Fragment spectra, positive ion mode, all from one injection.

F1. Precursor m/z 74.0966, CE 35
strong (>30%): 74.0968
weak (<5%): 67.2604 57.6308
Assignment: Composition C4H12N+; not identified further. A better scan would help confirm this. Eluted at 21.9 min.

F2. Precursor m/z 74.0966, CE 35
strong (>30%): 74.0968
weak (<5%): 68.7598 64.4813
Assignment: Composition C4H12N+; not identified further. A better scan would help confirm this. Eluted at 22.0 min.

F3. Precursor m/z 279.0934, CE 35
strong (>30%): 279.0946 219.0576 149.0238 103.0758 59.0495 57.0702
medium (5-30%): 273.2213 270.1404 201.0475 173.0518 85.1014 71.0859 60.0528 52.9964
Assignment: Ion formula probably C18H16OP+. The spectrum may be mixed. Eluted at 22.0 min.

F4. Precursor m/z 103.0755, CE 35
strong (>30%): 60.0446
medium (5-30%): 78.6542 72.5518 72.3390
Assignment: Composition C5H11O2+; not identified further. A better scan would help confirm this. Much of the strong signal is not assigned to this ion. Eluted at 22.0 min.

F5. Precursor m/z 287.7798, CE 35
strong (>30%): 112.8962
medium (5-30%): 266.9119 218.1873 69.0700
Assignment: Likely inorganic or metal-containing ion. Eluted at 21.9 min.

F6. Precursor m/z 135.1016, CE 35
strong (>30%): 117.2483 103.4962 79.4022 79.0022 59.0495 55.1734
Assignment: Composition C6H15O3+; not identified further. A better scan would help confirm this. Much of the strong signal is not assigned to this ion. Eluted at 22.0 min.

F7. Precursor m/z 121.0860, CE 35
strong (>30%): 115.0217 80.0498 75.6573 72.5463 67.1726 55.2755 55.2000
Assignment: Composition C5H13O3+; not identified further. A better scan would help confirm this. Much of the strong signal is not assigned to this ion. Eluted at 22.0 min.

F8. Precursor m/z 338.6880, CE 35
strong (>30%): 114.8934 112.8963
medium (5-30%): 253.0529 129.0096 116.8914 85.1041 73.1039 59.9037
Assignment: Likely inorganic or metal-containing ion. A better scan would help confirm this. Eluted at 22.0 min.

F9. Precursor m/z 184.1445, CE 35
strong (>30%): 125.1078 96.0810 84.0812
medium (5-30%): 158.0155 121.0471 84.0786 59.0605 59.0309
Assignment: Ion formula probably C9H18N3O+. Eluted at 22.0 min.
Possible structures for C9H17N3O [M+H]+ (probability): 4-(2-aminoethylimino)-5-ethyl-5-methylfuran-2-amine, CCC1(C)OC(N)=CC1=NCCN (0.12) | something else (0.88)
Peak assignments: 59.0605 C2H7N2+ | 84.0812 C5H10N+ | 96.0810 C6H10N+ (loss of C3H8N2O) | 125.1078 C7H13N2+ (loss of C2H5NO)

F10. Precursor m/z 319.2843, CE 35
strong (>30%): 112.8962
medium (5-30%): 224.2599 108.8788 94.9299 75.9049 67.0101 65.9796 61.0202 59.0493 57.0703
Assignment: No confident formula. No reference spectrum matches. Eluted at 22.0 min.

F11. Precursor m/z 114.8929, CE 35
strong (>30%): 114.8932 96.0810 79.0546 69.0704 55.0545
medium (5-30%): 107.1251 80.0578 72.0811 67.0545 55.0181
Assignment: No confident formula. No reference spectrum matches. Eluted at 21.9 min.

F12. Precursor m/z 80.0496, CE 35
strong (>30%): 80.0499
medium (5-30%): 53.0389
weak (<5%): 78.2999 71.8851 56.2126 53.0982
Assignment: Composition C5H6N+; not identified further. A better scan would help confirm this. Eluted at 22.0 min.
Peak assignments: 53.0389 C4H5+ (loss of HCN) | 80.0499 precursor

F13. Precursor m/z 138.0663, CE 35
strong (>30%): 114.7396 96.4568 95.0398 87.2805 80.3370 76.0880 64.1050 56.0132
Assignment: Ion formula probably C6H8N3O+. Much of the strong signal is not assigned to this ion. Eluted at 22.0 min.

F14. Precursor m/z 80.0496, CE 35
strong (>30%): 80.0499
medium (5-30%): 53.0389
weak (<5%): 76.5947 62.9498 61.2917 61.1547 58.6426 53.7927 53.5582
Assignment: Composition C5H6N+; not identified further. A better scan would help confirm this. Eluted at 21.9 min.

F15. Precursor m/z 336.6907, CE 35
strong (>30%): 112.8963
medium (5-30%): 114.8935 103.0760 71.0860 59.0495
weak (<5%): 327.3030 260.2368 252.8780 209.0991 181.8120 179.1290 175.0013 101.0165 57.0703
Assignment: Likely inorganic or metal-containing ion. Eluted at 21.9 min.

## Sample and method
Organism: Vibrio cholerae
MS platform: Thermo Fusion Orbitrap
Run details: strain: N16961 background; material: bacterial cells; method: hilic pos; sample source: Bacterial origin; factor: mutanat
Data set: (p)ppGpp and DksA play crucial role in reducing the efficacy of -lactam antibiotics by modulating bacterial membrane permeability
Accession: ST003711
